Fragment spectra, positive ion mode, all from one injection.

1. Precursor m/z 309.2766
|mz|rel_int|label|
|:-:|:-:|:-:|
|79.0555|3||
|81.0705|15|C6H9+|
|83.0860|17|C6H11+|
|85.0297|3||
|85.0660|4||
|85.1025|5||
|93.0704|8|C7H9+|
|95.0859|15|C7H11+|
|97.0662|4||
|97.1015|15|C7H13+|
|99.0444|8|C5H7O2+|
|99.0818|4||
|107.0860|7|C8H11+|
|109.0656|3||
|109.1014|12|C8H13+|
|111.0818|5||
|111.1173|6|C8H15+|
|119.0869|3||
|121.1013|10|C9H13+|
|123.1172|5|C9H15+|
|125.0963|6|C8H13O+|
|135.1170|7|C10H15+|
|139.1127|3||
|147.1189|3||
|149.1344|4||
|151.1137|3||
|247.2447|3||
|261.2617|3||
|270.2513|5||
|270.2787|79||
|309.2784|100|C20H37O2+ (precursor)|
The ion is C20H37O2+. May be an in-source fragment. RT = 5.9 min

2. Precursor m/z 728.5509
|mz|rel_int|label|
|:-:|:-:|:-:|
|89.0602|21|C4H9O2+|
|133.0859|14|C6H13O3+|
|177.1120|4|C8H17O4+|
|297.2785|100|C19H37O2+|
|298.2817|22||
C37H78NO12+; most likely C37H74O12 as [M+NH4]+. No structure assigned. RT = 5.9 min.
Candidates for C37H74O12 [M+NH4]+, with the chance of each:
- CCCCCCCCCCCCCCCCC(=O)OCCOCCOCCOCCOCCOCCOCCOCCOCCOCCO (in silico): 0.19
- not listed: 0.81

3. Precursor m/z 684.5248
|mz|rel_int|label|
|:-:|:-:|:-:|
|89.0602|24|C4H9O2+|
|95.0859|3||
|133.0859|15|C6H13O3+|
|177.1120|5|C8H17O4+|
|297.2784|100|C19H37O2+|
|298.2817|24||
[M+NH4]+ of C35H70O11; a weak lead is CCCCCCCCCCCCCCCC(=O)OCCOCCOCCOCCOCCOCCOCCOCCOCCOC or something close to it. A better scan would help confirm this. RT = 5.9 min.
Candidates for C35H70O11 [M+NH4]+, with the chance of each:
- CCCCCCCCCCCCCCCC(=O)OCCOCCOCCOCCOCCOCCOCCOCCOCCOC: 0.58
- not listed: 0.42

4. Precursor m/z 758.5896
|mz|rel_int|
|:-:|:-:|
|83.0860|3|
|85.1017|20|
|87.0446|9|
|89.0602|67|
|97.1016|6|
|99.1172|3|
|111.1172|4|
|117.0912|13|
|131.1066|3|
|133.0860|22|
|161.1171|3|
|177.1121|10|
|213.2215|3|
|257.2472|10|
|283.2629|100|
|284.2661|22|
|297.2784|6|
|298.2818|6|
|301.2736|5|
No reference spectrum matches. Formula: undetermined. Fragments with one fitting formula: 97.1016 C7H13+, 89.0602 C4H9O2+, 87.0446 C4H7O2+, 85.1017 C6H13+. Often a marker: 89.0602 (polyethylene glycol unit); isomers are possible. RT = 5.9 min

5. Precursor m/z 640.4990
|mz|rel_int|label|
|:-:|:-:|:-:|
|89.0602|12|C4H9O2+|
|133.0859|7|C6H13O3+|
|297.2784|100|C19H37O2+|
|298.2817|24||
C33H70NO10+; most likely C33H66O10 as [M+NH4]+. No structure assigned. Class: Fatty Acyls. RT = 5.9 min.
Candidates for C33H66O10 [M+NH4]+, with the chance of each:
- CCCCCCCCCCCCCCCCC(=O)OCCOCCOCCOCCOCCOCCOCCOCCO (in silico): 0.20
- not listed: 0.80

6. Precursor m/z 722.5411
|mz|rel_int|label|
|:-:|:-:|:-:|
|81.0705|12|C6H9+|
|83.0861|5|C6H11+|
|87.0446|7|C4H7O2+|
|89.0602|41|C4H9O2+|
|93.0704|5|C7H9+|
|95.0859|12|C7H11+|
|97.1015|4||
|99.0444|8|C5H7O2+|
|107.0859|4||
|109.1016|7|C8H13+|
|117.0911|4||
|119.0857|4|C9H11+|
|121.1014|5|C9H13+|
|123.1170|4||
|133.0860|28|C6H13O3+|
|133.1029|4||
|135.1184|4||
|177.1122|8|C8H17O4+|
|273.2577|6|C20H33+|
|297.2785|4|C19H37O2+|
|309.2783|20||
|335.2941|100||
|336.2975|28||
Tentative composition C36H77NNaO11+. This ion alone may not settle the call. RT = 5.9 min

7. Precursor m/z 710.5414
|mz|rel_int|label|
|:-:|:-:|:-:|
|81.0704|4||
|83.0861|3||
|87.0445|4||
|89.0602|29||
|95.0860|3||
|133.0859|19||
|177.1119|6||
|229.1432|5|C12H21O4+|
|281.2474|8|C18H33O2+|
|297.2784|5|C19H37O2+|
|323.2941|100|C21H39O2+|
|324.2974|26||
Tentative composition C37H76NO11+. This ion alone may not settle the call. RT = 6.0 min

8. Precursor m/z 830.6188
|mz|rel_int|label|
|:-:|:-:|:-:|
|89.0602|21|C4H9O2+|
|133.0859|13|C6H13O3+|
|177.1120|4||
|311.2940|100|C20H39O2+|
|312.2972|23||
[M+NH4]+ of C42H84O14; probably CCCCCCCCCCCCCCCCCC(=O)OCCOCCOCCOCCOCCOCCOCCOCCOCCOCCOCCOCCO or a near isomer. Class: Fatty Acyls. RT = 6.0 min.
Candidates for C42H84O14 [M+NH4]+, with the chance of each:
- CCCCCCCCCCCCCCCCCC(=O)OCCOCCOCCOCCOCCOCCOCCOCCOCCOCCOCCOCCO: 0.73
- not listed: 0.27

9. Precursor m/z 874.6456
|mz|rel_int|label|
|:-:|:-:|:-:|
|85.1016|4||
|87.0445|5|C4H7O2+|
|89.0602|28|C4H9O2+|
|133.0859|17|C6H13O3+|
|177.1120|5|C8H17O4+|
|311.2939|100|C20H39O2+|
|312.2973|23||
C44H92NO15+; most likely C44H88O15 as [M+NH4]+. No structure assigned. RT = 6.0 min.
Candidates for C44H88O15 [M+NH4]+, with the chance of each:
- CCCCCCCCCCCCCCCCCC(=O)OCCOCCOCCOCCOCCOCCOCCOCCOCCOCCOCCOCCOCCO (in silico): 0.22
- not listed: 0.78

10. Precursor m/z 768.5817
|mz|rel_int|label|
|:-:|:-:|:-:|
|83.0860|5|C6H11+|
|85.1016|8|C6H13+|
|87.0445|6|C4H7O2+|
|89.0602|68|C4H9O2+|
|95.0859|4||
|97.1015|6|C7H13+|
|117.0911|5|C6H13O2+|
|133.0859|42|C6H13O3+|
|177.1119|13|C8H17O4+|
|285.2781|4||
|311.2937|7|C20H39O2+|
|337.3095|100|C22H41O2+|
|338.3128|26||
|655.4980|14|C34H71O11+|
|656.5021|4||
|672.5245|31||
|673.5276|9||
Tentative composition C40H82NO12+. A better scan would help confirm this. RT = 6.1 min.
Candidates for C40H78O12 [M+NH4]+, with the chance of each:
- CCCCCCCCCCCC(=O)OCCOCCOCCOCCOCCOCCOCCOCCOCCOC(=O)CCCCCCCCC: 0.28
- CCCCCCCCCCCCCC(=O)OCCOCCOCCOCCOCCOCCOCCOCCOCCOC(=O)CCCCCCC (in silico): 0.05
- not listed: 0.67

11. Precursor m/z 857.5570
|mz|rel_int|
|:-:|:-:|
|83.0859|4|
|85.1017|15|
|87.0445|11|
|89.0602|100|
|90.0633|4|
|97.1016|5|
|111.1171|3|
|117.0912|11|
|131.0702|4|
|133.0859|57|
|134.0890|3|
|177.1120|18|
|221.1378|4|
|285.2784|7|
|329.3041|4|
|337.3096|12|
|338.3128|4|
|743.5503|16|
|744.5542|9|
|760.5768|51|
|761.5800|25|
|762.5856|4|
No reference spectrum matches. Formula: undetermined. Fragments with one fitting formula: 89.0602 C4H9O2+, 87.0445 C4H7O2+, 85.1017 C6H13+. Often a marker: 89.0602 (polyethylene glycol unit); isomers are possible. RT = 6.1 min

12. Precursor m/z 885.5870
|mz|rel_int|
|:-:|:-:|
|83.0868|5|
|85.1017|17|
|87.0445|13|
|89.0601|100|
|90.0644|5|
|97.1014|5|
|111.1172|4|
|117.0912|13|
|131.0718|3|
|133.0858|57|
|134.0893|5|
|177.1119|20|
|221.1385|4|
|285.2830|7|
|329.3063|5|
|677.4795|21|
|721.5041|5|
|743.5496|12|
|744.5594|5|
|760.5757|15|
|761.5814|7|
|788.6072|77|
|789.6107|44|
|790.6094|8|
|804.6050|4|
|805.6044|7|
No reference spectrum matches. Formula: undetermined. Fragments with one fitting formula: 97.1014 C7H13+, 89.0601 C4H9O2+, 87.0445 C4H7O2+, 85.1017 C6H13+. Often a marker: 89.0601 (polyethylene glycol unit); isomers are possible. RT = 6.1 min

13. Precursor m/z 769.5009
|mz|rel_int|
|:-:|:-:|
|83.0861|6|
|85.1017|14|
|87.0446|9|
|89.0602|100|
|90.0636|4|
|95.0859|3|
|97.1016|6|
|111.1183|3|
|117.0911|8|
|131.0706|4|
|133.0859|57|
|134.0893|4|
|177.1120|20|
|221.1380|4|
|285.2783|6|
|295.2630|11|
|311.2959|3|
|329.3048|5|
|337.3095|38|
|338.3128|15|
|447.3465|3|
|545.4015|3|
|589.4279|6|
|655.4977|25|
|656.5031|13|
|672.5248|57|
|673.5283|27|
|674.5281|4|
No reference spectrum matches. Formula: undetermined. Fragments with one fitting formula: 97.1016 C7H13+, 89.0602 C4H9O2+, 87.0446 C4H7O2+, 85.1017 C6H13+, 83.0861 C6H11+. Often a marker: 89.0602 (polyethylene glycol unit); isomers are possible. RT = 6.1 min

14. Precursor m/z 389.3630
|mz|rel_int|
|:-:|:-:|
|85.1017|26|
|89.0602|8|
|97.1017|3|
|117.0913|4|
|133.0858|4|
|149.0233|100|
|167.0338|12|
C23H49O4+; most likely C23H48O4 as [M+H]+. No structure assigned. RT = 6.2 min

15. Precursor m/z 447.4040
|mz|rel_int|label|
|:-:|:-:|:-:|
|83.0869|6||
|85.1018|100|C6H13+|
|86.1060|6||
|87.0454|9||
|89.0602|44||
|97.1027|9||
|99.1183|9||
|111.1183|6||
|113.1342|7||
|117.0913|21|C6H13O2+|
|127.1493|6||
|133.0860|24||
|177.1135|3||
|195.1257|10||
|255.2712|3||
|313.3142|3||
|369.3051|10||
|405.3627|6||
C26H55O5+; most likely C26H54O5 as [M+H]+. No structure assigned. A better scan would help confirm this. RT = 6.4 min.
Candidates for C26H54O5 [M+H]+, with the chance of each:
- 2-[2-[2-(2-octadecoxyethoxy)ethoxy]ethoxy]ethanol, CCCCCCCCCCCCCCCCCCOCCOCCOCCOCCO: 0.40
- not listed: 0.60

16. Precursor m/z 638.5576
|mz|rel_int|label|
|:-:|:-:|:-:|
|83.0867|6||
|85.1017|100|C6H13+|
|86.1059|5||
|87.0452|4||
|89.0601|9||
|97.1015|10|C7H13+|
|99.1172|15|C7H15+|
|101.0966|8|C6H13O+|
|111.1182|6||
|113.1327|8|C8H17+|
|115.0769|5||
|117.0912|48|C6H13O2+|
|118.0958|4||
|125.1341|5||
|127.1483|9|C9H19+|
|141.1654|5||
|175.1352|7||
|197.2264|14|C14H29+|
|233.1776|5||
|251.1888|4||
|255.2680|25|C17H35O+|
|256.2755|5||
|295.2642|6|C19H35O2+|
|313.3095|26|C20H41O2+|
|314.3123|7||
|447.3466|9||
C35H76NO8+; most likely C35H72O8 as [M+NH4]+. No structure assigned. RT = 6.9 min.
Candidates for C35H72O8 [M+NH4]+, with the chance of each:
- CCCCCCCCCCCCCCOCC(C)OCC(C)OCC(C)OCC(C)OCC(C)OCC(C)OCC(C)O (in silico): 0.18
- not listed: 0.82

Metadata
Listed for the study as a whole: Homo sapiens, environmental samples
MS platform: Orbitrap (Q-Exactive)
Preparation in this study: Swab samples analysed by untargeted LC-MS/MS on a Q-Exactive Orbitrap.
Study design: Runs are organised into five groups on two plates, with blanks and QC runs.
Material: swab
Repository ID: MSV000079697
